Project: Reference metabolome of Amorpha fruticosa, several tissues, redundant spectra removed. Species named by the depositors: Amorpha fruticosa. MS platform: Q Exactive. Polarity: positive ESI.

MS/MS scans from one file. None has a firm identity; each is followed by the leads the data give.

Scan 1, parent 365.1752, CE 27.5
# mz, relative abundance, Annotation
91.055, 91, C7H7+
166.078, 5, 
181.101, 4, C14H13+
189.055, 10, C11H9O3+
191.086, 4, C15H11+
209.096, 5, C15H13O+
237.091, 7, C16H13O2+
239.107, 5, C16H15O2+
267.102, 100, C17H15O3+ (C6H10O lost)
323.164, 24, C21H23O3+ (C2H2O lost)
365.175, 23, precursor
Annotation: Tentatively COc1cc(CCc2ccccc2)c(C(=O)O)c(OC(C)=O)c1CC=C(C)C (C23H26O5, [M+H-H2O]+).
Candidates, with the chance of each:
0.63 COc1cc(CCc2ccccc2)c(C(=O)O)c(OC(C)=O)c1CC=C(C)C as [M+H-H2O]+
0.05 COc1cc(C=Cc2ccccc2)c(C=O)c(OC(C)=O)c1CC=C(C)C as [M+H]+
0.32 something else

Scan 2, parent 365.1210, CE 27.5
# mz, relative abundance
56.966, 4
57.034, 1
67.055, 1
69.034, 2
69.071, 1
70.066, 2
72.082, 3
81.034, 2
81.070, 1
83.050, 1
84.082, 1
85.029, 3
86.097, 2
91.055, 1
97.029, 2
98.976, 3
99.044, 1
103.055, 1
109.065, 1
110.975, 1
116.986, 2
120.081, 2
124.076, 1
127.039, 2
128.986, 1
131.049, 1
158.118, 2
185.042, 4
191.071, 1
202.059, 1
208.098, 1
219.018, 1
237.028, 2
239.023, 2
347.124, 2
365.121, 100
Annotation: By mass alone: 158.118 C8H16NO2+, 127.039 C6H7O3+, 124.076 C7H10NO+, 120.081 C8H10N+, 109.065 C7H9O+, 99.044 C5H7O2+, 97.029 C5H5O2+, 91.055 C7H7+, 86.097 C5H12N+, 83.050 C5H7O+, 81.070 C6H9+, 81.034 C5H5O+.

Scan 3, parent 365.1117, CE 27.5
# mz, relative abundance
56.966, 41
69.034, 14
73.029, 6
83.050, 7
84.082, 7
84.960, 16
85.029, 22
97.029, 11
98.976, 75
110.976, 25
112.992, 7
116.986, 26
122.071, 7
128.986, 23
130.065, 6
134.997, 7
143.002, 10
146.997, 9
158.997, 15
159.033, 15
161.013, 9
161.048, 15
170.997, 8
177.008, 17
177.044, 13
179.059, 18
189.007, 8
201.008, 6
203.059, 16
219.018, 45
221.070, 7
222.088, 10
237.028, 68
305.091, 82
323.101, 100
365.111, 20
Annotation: Probably not a sample metabolite as such: calcium adduct ion, CaC13H25O9+.

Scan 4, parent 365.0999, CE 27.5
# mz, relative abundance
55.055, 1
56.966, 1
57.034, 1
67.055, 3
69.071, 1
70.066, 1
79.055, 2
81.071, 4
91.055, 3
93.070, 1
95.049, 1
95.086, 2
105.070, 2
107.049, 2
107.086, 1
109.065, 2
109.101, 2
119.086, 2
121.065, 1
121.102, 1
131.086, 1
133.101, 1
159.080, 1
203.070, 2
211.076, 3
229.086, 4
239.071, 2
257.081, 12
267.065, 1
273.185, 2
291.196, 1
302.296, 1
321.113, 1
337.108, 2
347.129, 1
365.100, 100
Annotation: By mass alone: 133.101 C10H13+, 131.086 C10H11+, 121.102 C9H13+, 121.065 C8H9O+, 119.086 C9H11+, 109.101 C8H13+, 109.065 C7H9O+, 107.086 C8H11+, 107.049 C7H7O+, 105.070 C8H9+, 95.049 C6H7O+, 93.070 C7H9+, 91.055 C7H7+.

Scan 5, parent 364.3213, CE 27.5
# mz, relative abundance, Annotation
53.039, 5, C4H5+
55.055, 25, C4H7+
60.082, 4, C3H10N+
65.039, 4, C5H5+
67.055, 58, C5H7+
69.071, 25, C5H9+
71.050, 4, C4H7O+
79.055, 34, C6H7+
81.071, 51, C6H9+
83.086, 7, C6H11+
91.055, 20, C7H7+
93.071, 44, C7H9+
95.086, 38, C7H11+
97.102, 4, C7H13+
105.070, 15, C8H9+
107.086, 22, C8H11+
109.102, 11, C8H13+
119.086, 9, C9H11+
121.102, 14, C9H13+
131.086, 4, C10H11+
133.101, 5, C10H13+
135.117, 9, C10H15+
149.133, 5, C11H17+
159.117, 11, C12H15+
177.055, 6, 
203.071, 5, 
205.050, 6, 
305.248, 85, C20H33O2+ (C3H9N lost)
364.321, 100, precursor
Annotation: Ion C23H42NO2+, likely [M]+ of C23H42NO2; structure open. Class: Organonitrogen compounds.

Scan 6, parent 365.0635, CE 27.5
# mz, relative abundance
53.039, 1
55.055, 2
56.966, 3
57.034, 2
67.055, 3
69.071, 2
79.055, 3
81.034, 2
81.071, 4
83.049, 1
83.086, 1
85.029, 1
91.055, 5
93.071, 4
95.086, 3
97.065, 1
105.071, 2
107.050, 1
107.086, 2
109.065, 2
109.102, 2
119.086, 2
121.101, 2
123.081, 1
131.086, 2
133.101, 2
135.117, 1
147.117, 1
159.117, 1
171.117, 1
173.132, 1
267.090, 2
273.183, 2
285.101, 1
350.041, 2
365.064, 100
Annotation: By mass alone: 159.117 C12H15+, 147.117 C11H15+, 135.117 C10H15+, 133.101 C10H13+, 131.086 C10H11+, 123.081 C8H11O+, 121.101 C9H13+, 119.086 C9H11+, 109.102 C8H13+, 109.065 C7H9O+, 107.086 C8H11+, 107.050 C7H7O+, 105.071 C8H9+, 97.065 C6H9O+, 95.086 C7H11+, 91.055 C7H7+, 83.049 C5H7O+.

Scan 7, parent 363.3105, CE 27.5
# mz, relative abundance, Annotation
55.055, 23, C4H7+
57.018, 11, 
67.055, 44, C5H7+
69.034, 11, C4H5O+
69.071, 27, C5H9+
79.055, 25, C6H7+
81.034, 17, C5H5O+
81.071, 100, C6H9+
83.050, 17, C5H7O+
85.065, 24, C5H9O+
93.071, 50, C7H9+
95.086, 62, C7H11+
97.065, 12, C6H9O+
102.866, 10, 
105.070, 16, C8H9+
107.086, 36, C8H11+
109.102, 37, C8H13+
111.080, 13, C7H11O+
119.086, 23, C9H11+
121.101, 32, C9H13+
123.117, 26, C9H15+
131.085, 18, C10H11+
133.102, 10, C10H13+
135.117, 14, C10H15+
149.133, 23, C11H17+
151.970, 10, 
154.928, 11, 
177.164, 12, C13H21+
185.131, 13, 
195.174, 16, C13H23O+
213.048, 10, 
213.185, 35, 
218.160, 12, 
218.849, 11, 
291.269, 13, C20H35O+ (H8O4 lost)
Annotation: Ion C20H43O5+, likely [M+H]+ of C20H42O5; structure open.

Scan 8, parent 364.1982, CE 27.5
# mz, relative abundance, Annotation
97.065, 4, C6H9O+
136.062, 100, C5H6N5+
273.136, 7, 
302.175, 45, C16H22N4O2+•
320.186, 8, 
346.200, 6, 
364.199, 33, precursor
Annotation: Best ion formula, uncertain: C17H26N5O4+.
